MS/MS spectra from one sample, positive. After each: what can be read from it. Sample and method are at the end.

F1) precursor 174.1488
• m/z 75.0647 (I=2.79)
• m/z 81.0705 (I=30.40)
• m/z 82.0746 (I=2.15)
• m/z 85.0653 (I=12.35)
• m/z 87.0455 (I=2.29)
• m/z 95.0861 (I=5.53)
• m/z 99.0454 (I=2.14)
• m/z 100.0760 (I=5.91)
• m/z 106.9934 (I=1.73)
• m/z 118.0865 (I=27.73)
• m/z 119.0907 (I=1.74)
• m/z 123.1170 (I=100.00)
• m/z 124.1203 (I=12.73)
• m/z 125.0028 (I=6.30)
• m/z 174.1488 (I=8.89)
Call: Ion formula C9H20NO2+; adduct and structure open. Elutes at 1.9 min.

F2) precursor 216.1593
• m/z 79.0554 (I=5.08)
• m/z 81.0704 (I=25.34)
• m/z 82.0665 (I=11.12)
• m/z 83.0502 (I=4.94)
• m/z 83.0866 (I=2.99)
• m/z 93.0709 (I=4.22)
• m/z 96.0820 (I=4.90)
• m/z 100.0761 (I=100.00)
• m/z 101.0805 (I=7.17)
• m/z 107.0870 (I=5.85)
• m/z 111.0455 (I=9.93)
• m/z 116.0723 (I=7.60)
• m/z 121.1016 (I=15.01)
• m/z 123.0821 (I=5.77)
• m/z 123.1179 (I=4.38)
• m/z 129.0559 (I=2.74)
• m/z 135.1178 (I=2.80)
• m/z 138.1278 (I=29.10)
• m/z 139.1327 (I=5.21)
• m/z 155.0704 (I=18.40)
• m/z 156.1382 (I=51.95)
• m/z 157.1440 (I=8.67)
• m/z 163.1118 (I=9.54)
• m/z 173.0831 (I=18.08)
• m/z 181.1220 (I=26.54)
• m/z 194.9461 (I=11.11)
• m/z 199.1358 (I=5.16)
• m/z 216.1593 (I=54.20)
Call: Likely formula C11H21NO3 ([M+H]+, ion C11H22NO3+). This scan alone may not settle the call. Estimated probability 0.75. Elutes at 2.9 min.
Peaks: 216.1593 C11H22NO3+ (precursor); 163.1118 C11H15O+ loss of 2 H2O + NH3; 156.1382 C9H18NO+ loss of C2H4O2; 138.1278 C9H16N+ loss of C2H6O3; 121.1016 C9H13+ loss of C2H9NO3; 100.0761 C5H10NO+ loss of C6H12O2; 96.0820 C6H10N+ loss of C5H12O3; 93.0709 C7H9+ loss of C4H13NO3; 83.0502 C5H7O+ loss of C6H15NO2; 81.0704 C6H9+ loss of C5H13NO3; 79.0554 C6H7+ loss of C5H15NO3
Possible structures for C11H21NO3 [M+H]+ (probability): CN(C)C(=O)CCCCCCCC(=O)O (in silico) (0.17); other (0.83)

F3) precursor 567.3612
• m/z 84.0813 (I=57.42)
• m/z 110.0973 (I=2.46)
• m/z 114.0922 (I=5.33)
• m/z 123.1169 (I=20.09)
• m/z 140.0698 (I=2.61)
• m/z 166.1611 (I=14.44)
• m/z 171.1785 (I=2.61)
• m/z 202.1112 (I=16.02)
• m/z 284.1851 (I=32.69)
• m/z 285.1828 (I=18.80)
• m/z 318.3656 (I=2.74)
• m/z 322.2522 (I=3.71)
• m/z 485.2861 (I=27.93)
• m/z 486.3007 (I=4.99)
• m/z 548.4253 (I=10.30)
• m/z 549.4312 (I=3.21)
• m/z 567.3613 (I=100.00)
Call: Possibly a dimer of the ion at 284.1851. Fragments with one fitting formula: 114.0922 C6H12NO+, 84.0813 C5H10N+. Often a marker: 84.0813 (lysine or pipecolate immonium); isomers are possible. Candidate ion formulas, none certain: C28H52N2NaO8+ (70% of fragment height). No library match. Elutes at 2.6 min.

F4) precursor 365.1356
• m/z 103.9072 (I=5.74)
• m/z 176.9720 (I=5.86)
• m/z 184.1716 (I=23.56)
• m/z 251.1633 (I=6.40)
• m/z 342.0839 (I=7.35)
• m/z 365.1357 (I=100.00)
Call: Tentative composition C20H22NaO5+. This ion alone may not settle the call. Elutes at 1.0 min.

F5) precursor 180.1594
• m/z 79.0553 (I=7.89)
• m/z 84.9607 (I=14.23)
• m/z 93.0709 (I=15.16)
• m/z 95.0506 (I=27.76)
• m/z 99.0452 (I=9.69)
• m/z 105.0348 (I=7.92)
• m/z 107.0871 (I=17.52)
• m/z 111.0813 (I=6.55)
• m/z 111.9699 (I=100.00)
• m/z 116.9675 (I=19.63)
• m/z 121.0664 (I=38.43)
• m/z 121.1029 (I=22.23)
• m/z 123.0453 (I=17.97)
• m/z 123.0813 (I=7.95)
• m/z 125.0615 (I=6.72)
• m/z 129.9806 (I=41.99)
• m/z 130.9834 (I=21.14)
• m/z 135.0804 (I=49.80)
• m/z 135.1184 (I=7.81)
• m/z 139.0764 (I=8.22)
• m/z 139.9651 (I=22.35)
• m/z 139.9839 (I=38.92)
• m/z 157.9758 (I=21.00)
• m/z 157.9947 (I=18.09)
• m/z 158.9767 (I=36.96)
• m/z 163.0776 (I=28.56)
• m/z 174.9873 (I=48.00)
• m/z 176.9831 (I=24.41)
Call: Formula: undetermined. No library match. Elutes at 0.8 min.

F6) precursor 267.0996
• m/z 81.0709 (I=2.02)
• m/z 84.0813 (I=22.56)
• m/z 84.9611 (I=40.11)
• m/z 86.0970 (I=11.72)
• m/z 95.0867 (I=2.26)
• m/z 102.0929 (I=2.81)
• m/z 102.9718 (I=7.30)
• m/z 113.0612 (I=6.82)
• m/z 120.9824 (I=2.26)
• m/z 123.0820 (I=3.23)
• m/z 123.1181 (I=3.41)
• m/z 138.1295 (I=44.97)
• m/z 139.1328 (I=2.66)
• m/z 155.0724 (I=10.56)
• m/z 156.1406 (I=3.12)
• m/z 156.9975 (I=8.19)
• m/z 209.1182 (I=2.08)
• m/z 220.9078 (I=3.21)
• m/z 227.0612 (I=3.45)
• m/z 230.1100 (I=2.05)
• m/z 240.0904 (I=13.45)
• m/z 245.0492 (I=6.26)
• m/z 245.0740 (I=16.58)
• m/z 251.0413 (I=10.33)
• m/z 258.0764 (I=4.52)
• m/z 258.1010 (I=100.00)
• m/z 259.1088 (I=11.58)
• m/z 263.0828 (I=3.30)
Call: Neutral losses: HCN to 240.0904. Fragments with one fitting formula: 86.0970 C5H12N+, 84.0813 C5H10N+. Often a marker: 84.0813 (lysine or pipecolate immonium); isomers are possible. Formula: undetermined. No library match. Elutes at 2.9 min.

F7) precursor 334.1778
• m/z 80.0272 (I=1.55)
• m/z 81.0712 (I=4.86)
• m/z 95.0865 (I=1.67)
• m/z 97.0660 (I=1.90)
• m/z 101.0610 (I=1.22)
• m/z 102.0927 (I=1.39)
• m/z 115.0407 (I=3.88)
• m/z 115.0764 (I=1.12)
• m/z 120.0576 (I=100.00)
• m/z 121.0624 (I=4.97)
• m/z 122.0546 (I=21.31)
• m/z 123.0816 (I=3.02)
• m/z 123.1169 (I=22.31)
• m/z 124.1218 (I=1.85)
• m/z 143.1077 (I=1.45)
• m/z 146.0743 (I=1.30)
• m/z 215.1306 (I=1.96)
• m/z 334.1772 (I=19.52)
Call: Likely formula C16H28ClNO4 ([M+H]+, ion C16H29ClNO4+). Estimated probability 0.75. Elutes at 2.3 min.
Peaks: 334.1772 C16H29ClNO4+ (precursor); 120.0576 C5H11ClN+
Possible structures for C16H28ClNO4 [M+H]+ (probability): CC1(C)CC(OC(=O)CCCC(=O)O)CC(C)(C)N1CCCl (in silico) (0.14); other (0.86)

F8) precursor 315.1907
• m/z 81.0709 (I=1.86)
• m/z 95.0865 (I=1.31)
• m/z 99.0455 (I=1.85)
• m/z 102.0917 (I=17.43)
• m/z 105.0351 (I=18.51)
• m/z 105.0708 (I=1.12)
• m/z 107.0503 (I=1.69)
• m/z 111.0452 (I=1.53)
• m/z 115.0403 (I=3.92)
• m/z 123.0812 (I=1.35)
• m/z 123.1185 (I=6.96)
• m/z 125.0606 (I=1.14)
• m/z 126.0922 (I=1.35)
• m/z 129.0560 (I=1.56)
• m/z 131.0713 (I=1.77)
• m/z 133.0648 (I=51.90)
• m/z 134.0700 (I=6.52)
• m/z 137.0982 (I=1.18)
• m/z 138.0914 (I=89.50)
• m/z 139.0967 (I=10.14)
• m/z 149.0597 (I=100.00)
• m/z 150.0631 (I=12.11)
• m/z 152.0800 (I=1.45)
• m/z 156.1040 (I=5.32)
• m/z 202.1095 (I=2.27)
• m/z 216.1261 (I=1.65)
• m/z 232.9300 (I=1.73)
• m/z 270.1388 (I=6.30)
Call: Tentative composition C15H27N2O5+. Estimated probability 0.59. Elutes at 2.8 min.
Peaks: 149.0597 C9H9O2+ loss of C6H18N2O3; 138.0914 C8H12NO+ loss of C7H15NO4; 133.0648 C9H9O+ loss of C6H18N2O4; 102.0917 C5H12NO+

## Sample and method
Listed for the study as a whole: Homo sapiens, environmental samples
Mass spectrometer: Orbitrap (Q-Exactive)
Study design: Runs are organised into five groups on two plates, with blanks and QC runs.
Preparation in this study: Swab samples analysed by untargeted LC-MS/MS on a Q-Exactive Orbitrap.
Material: swab
Accession: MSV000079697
